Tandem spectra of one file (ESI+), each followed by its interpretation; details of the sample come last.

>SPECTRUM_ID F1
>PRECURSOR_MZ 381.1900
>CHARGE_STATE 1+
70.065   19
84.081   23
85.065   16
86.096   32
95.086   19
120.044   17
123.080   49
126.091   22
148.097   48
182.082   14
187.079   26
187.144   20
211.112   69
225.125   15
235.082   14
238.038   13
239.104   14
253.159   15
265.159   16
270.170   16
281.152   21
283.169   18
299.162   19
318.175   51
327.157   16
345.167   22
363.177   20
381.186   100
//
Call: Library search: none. No confident formula. Small ions: 148.097 C6H14NO3+, 95.086 C7H11+, 86.096 C5H12N+, 84.081 C5H10N+, 70.065 C4H8N+. Elutes at 2.3 min.

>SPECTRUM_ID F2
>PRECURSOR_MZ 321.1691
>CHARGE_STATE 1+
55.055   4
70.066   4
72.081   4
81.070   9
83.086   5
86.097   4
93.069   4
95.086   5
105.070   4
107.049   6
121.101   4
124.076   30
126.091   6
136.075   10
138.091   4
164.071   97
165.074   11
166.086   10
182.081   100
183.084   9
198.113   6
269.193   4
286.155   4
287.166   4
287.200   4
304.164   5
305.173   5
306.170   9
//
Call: Tentative composition C16H26NaO5+. This spectrum alone may not be enough to confirm it. Some main peaks are unassigned, so the spectrum may be mixed. Elutes at 2.4 min.

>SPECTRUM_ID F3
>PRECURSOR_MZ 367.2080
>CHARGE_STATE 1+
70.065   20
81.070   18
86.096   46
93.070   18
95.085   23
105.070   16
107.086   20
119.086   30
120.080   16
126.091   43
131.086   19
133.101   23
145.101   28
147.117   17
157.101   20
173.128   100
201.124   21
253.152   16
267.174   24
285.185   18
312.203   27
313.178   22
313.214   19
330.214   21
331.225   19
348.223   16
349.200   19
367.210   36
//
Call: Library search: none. No confident formula. Mass differences fit 3 H2O to 313.178. Small ions: 157.101 C12H13+, 147.117 C11H15+, 145.101 C11H13+, 131.086 C10H11+, 120.080 C8H10N+, 119.086 C9H11+, 107.086 C8H11+, 105.070 C8H9+, 95.085 C7H11+, 93.070 C7H9+, 86.096 C5H12N+, 81.070 C6H9+, 70.065 C4H8N+. Elutes at 2.4 min.

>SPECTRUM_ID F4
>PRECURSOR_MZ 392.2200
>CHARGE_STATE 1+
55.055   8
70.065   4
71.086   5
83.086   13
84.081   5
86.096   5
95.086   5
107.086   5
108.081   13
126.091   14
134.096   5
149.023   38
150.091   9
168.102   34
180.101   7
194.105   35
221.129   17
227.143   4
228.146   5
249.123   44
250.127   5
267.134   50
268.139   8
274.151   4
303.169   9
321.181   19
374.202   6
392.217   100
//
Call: Tentative composition C20H30N3O5+. Confidence 0.54. Elutes at 2.6 min.
Peak assignments: 55.055 C4H7+; 70.065 C4H8N+; 71.086 C5H11+; 83.086 C6H11+; 84.081 C5H10N+; 86.096 C5H12N+; 95.086 C7H11+; 107.086 C8H11+; 108.081 C7H10N+; 126.091 C7H12NO+; 134.096 C9H12N+; 149.023 C8H5O3+; 150.091 C9H12NO+; 168.102 C9H14NO2+; 180.101 C10H14NO2+; 194.105 C10H14N2O2+•; 221.129 C12H17N2O2+ (C8H13NO3 lost); 227.143 C16H19O+ (C4H11N3O4 lost); 249.123 C13H17N2O3+ (C7H13NO2 lost); 267.134 C13H19N2O4+ (C7H11NO lost); 303.169 C17H23N2O3+ (C3H7NO2 lost); 321.181 C17H25N2O4+ (C3H5NO lost); 392.217 precursor

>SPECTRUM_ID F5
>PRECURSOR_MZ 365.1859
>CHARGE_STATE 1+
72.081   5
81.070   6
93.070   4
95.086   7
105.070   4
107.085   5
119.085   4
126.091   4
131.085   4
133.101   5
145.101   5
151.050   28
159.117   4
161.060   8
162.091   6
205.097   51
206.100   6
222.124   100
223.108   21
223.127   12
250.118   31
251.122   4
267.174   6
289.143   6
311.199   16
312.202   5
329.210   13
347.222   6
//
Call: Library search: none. No confident formula. Mass differences fit HCl to 329.210. Small ions: 145.101 C11H13+, 107.085 C8H11+, 95.086 C7H11+, 81.070 C6H9+. Elutes at 2.6 min.

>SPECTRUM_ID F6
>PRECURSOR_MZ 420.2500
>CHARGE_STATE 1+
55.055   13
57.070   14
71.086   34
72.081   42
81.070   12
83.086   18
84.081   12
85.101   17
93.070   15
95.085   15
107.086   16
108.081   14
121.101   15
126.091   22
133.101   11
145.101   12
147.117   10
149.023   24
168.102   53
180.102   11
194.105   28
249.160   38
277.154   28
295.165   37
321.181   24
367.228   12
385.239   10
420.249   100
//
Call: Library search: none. Candidate ion formulas, none certain: C22H34N3O5+, score 0.09. Small ions: 147.117 C11H15+, 145.101 C11H13+, 108.081 C7H10N+, 107.086 C8H11+, 95.085 C7H11+, 93.070 C7H9+, 85.101 C6H13+, 84.081 C5H10N+, 83.086 C6H11+, 81.070 C6H9+, 72.081 C4H10N+, 71.086 C5H11+, 57.070 C4H9+, 55.055 C4H7+. Elutes at 2.9 min.

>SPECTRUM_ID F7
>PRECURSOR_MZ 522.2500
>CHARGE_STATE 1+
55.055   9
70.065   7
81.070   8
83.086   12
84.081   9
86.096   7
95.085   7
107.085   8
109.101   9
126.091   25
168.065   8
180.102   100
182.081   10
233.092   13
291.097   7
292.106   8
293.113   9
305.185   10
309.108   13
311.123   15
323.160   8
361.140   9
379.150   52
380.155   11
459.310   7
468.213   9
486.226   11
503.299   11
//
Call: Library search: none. No confident formula. Small ions: 109.101 C8H13+, 107.085 C8H11+, 95.085 C7H11+, 86.096 C5H12N+, 84.081 C5H10N+, 83.086 C6H11+, 81.070 C6H9+, 70.065 C4H8N+, 55.055 C4H7+. Elutes at 2.9 min.

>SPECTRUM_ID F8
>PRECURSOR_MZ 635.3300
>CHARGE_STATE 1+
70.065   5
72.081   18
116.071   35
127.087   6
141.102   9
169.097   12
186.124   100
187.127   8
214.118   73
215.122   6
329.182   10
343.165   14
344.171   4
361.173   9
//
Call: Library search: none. No confident formula. Small ions: 116.071 C5H10NO2+, 72.081 C4H10N+. Elutes at 2.9 min.

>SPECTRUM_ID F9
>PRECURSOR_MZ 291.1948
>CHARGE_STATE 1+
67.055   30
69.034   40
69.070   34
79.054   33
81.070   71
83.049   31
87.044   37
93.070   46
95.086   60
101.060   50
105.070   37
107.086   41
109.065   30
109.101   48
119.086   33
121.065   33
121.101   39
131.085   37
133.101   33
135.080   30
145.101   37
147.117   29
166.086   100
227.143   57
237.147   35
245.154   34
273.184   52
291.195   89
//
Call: Composition C18H27O3+; not identified further. Confidence 0.99. Elutes at 3.0 min.
Peak assignments: 67.055 C5H7+; 69.034 C4H5O+; 69.070 C5H9+; 79.054 C6H7+; 81.070 C6H9+; 83.049 C5H7O+; 87.044 C4H7O2+; 93.070 C7H9+ (C11H18O3 lost); 95.086 C7H11+ (C11H16O3 lost); 101.060 C5H9O2+ (C13H18O lost); 105.070 C8H9+ (C10H18O3 lost); 107.086 C8H11+ (C10H16O3 lost); 109.065 C7H9O+ (C11H18O2 lost); 109.101 C8H13+ (C10H14O3 lost); 119.086 C9H11+ (C9H16O3 lost); 121.065 C8H9O+ (C10H18O2 lost); 131.085 C10H11+ (C8H16O3 lost); 135.080 C9H11O+ (C9H16O2 lost); 145.101 C11H13+ (C7H14O3 lost); 147.117 C11H15+ (C7H12O3 lost); 227.143 C16H19O+ (C2H8O2 lost); 245.154 C16H21O2+ (C2H6O lost); 273.184 C18H25O2+ (H2O lost); 291.195 precursor

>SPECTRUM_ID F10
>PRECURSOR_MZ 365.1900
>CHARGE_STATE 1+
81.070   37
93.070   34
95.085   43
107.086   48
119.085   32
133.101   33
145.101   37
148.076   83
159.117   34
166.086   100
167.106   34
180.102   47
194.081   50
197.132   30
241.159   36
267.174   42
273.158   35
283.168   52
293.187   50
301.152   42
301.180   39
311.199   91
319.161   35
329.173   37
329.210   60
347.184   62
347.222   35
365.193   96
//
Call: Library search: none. No confident formula. Small ions: 159.117 C12H15+, 145.101 C11H13+, 119.085 C9H11+, 107.086 C8H11+, 95.085 C7H11+, 93.070 C7H9+, 81.070 C6H9+. Elutes at 3.0 min.

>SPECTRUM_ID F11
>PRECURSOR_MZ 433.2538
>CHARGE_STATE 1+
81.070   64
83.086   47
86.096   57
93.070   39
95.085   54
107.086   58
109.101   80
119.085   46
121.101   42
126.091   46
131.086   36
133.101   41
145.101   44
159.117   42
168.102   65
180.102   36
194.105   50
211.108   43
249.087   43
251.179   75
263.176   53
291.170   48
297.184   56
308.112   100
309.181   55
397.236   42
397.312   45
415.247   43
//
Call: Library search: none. No confident formula. Small ions: 159.117 C12H15+, 145.101 C11H13+, 131.086 C10H11+, 119.085 C9H11+, 109.101 C8H13+, 107.086 C8H11+, 95.085 C7H11+, 93.070 C7H9+, 86.096 C5H12N+, 83.086 C6H11+, 81.070 C6H9+. Elutes at 3.1 min.

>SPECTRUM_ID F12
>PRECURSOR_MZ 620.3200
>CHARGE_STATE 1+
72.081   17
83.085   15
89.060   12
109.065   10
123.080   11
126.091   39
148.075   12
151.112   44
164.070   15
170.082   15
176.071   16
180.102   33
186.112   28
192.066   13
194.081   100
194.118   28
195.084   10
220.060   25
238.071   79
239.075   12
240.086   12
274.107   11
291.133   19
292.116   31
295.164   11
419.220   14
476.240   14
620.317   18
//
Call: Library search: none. Candidate ion formulas, none certain: C29H51NO11P+, score 0.23; C36H46NO8+, score 0.13. Small ions: 170.082 C8H12NO3+, 89.060 C4H9O2+, 83.085 C6H11+, 72.081 C4H10N+. Elutes at 3.1 min.

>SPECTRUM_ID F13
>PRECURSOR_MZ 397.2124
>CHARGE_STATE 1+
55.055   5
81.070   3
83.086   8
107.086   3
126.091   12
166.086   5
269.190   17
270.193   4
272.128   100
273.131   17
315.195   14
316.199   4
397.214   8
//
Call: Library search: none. Candidate ion formulas, none certain: C23H29N2O4+, score 0.42. Small ions: 83.086 C6H11+. Elutes at 3.2 min.

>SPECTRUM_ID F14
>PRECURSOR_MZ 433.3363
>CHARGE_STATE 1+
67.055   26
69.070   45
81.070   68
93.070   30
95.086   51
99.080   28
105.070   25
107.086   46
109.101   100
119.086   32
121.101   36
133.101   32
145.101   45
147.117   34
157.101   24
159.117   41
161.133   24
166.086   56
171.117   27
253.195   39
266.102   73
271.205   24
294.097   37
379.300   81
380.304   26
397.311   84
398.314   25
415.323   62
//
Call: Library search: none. No confident formula. Small ions: 171.117 C13H15+, 161.133 C12H17+, 159.117 C12H15+, 157.101 C12H13+, 147.117 C11H15+, 145.101 C11H13+, 119.086 C9H11+, 109.101 C8H13+, 107.086 C8H11+, 105.070 C8H9+, 95.086 C7H11+, 93.070 C7H9+, 81.070 C6H9+, 69.070 C5H9+, 67.055 C5H7+. Elutes at 3.4 min.

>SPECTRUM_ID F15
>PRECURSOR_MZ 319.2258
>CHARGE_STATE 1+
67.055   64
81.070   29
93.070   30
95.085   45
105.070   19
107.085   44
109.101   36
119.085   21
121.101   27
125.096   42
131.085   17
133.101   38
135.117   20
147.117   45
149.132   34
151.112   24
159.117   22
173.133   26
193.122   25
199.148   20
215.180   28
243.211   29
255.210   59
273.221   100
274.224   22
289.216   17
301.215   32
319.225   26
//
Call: C20H31O3+; most likely C20H30O3 as [M+H]+. No structure assigned. Confidence 0.86. Elutes at 3.7 min.
Peak assignments: 81.070 C6H9+; 93.070 C7H9+; 95.085 C7H11+; 105.070 C8H9+; 107.085 C8H11+; 109.101 C8H13+; 119.085 C9H11+; 125.096 C8H13O+ (C12H18O2 lost); 131.085 C10H11+ (C10H20O3 lost); 135.117 C10H15+ (C10H16O3 lost); 147.117 C11H15+ (C9H16O3 lost); 149.132 C11H17+ (C9H14O3 lost); 151.112 C10H15O+ (C10H16O2 lost); 159.117 C12H15+ (C8H16O3 lost); 173.133 C13H17+ (C7H14O3 lost); 193.122 C12H17O2+ (C8H14O lost); 199.148 C15H19+ (C5H12O3 lost); 215.180 C16H23+ (C4H8O3 lost); 243.211 C18H27+ (C2H4O3 lost); 255.210 C19H27+ (CH2O2 + H2O lost); 273.221 C19H29O+ (CH2O2 lost); 289.216 C19H29O2+ (CH2O lost); 301.215 C20H29O2+ (H2O lost); 319.225 precursor
Chance of each structure: 41% Isosteviol, CC12CCC3C(CCC4C(C)(C(=O)O)CCCC34C)(CC1=O)C2 as [M+H]+; 11% C=C1CCC2C(C)(C(=O)O)CCCC2(C)C1CCC(=CCO)CO as [M+H-H2O]+; 4% Steviol, C=C1CC23CCC4C(C)(C(=O)O)CCCC4(C)C2CCC1(O)C3 as [M+H]+; 44% not listed

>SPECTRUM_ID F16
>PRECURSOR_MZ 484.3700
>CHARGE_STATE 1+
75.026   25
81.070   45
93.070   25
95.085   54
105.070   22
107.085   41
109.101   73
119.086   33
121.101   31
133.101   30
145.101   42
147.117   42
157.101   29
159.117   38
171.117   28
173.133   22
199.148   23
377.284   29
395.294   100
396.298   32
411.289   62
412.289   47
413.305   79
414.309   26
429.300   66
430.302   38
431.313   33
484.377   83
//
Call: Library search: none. No confident formula. Small ions: 173.133 C13H17+, 171.117 C13H15+, 159.117 C12H15+, 157.101 C12H13+, 147.117 C11H15+, 145.101 C11H13+, 119.086 C9H11+, 109.101 C8H13+, 107.085 C8H11+, 105.070 C8H9+, 95.085 C7H11+, 93.070 C7H9+, 81.070 C6H9+. Elutes at 3.9 min.

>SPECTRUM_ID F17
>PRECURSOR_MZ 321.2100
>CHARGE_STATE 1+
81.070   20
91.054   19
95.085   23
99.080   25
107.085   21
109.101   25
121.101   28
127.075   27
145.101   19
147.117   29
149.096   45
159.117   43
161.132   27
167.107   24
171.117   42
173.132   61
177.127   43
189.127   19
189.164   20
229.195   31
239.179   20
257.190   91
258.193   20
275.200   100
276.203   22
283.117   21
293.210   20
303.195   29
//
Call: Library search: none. No confident formula. Small ions: 173.132 C13H17+, 171.117 C13H15+, 161.132 C12H17+, 159.117 C12H15+, 147.117 C11H15+, 145.101 C11H13+, 109.101 C8H13+, 107.085 C8H11+, 95.085 C7H11+, 91.054 C7H7+, 81.070 C6H9+. Elutes at 3.9 min.

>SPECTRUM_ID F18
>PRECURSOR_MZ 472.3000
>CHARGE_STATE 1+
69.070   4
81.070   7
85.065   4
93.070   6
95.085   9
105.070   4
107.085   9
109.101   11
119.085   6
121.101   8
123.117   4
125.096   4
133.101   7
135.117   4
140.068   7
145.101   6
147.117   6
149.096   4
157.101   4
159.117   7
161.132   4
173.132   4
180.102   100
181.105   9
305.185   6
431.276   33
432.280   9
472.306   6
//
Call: [M+Na]+ of C26H43NO5; a weak lead is Glycoursodeoxycholic acid, CC(CCC(=O)NCC(=O)O)C1CCC2C3C(O)CC4CC(O)CCC4(C)C3CCC12C or something close to it. This ion alone may not settle the call. Confidence 0.59. Elutes at 3.9 min.
Peak assignments: 81.070 C6H9+; 93.070 C7H9+; 95.085 C7H11+; 105.070 C8H9+; 107.085 C8H11+; 109.101 C8H13+; 119.085 C9H11+; 123.117 C9H15+; 135.117 C10H15+; 140.068 C5H11NNaO2+; 145.101 C11H13+; 147.117 C11H15+; 149.096 C10H13O+; 159.117 C12H15+; 161.132 C12H17+; 173.132 C13H17+; 180.102 C10H14NO2+; 472.306 precursor

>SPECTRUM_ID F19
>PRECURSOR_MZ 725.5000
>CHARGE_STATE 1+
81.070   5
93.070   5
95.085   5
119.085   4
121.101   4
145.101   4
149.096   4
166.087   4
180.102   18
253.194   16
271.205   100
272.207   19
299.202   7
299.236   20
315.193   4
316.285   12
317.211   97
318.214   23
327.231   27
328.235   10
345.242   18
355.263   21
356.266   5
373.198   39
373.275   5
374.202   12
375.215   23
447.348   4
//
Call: Tentative composition C44H69O8+. Confidence 0.55. Elutes at 4.1 min.
Peak assignments: 81.070 C6H9+; 93.070 C7H9+; 95.085 C7H11+; 253.194 C19H25+; 271.205 C19H27O+; 299.202 C20H27O2+; 299.236 C21H31O+; 317.211 C20H29O3+; 327.231 C22H31O2+; 345.242 C22H33O3+; 355.263 C24H35O2+; 373.275 C24H37O3+; 375.215 C22H31O5+; 447.348 C28H47O4+

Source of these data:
Sample origin: Rattus norvegicus
Mass spectrometer: Q Exactive
Material: feces
Dataset: ONR RatStudy
